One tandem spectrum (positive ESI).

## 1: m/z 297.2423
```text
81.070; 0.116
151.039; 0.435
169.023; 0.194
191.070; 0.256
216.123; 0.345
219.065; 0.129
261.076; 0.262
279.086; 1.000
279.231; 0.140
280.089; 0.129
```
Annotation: Composition C18H33O3+; not identified further. Some main peaks are unassigned, so the spectrum may be mixed. tR 168 s.

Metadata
Sample origin: Alternaria
Acquired on: Q Exactive
Time: 3 weeks
Material: fungal culture extract
Extract: ethyl acetate
Method: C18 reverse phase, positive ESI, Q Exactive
Study: Chemical and Genetic Fungal Diversity
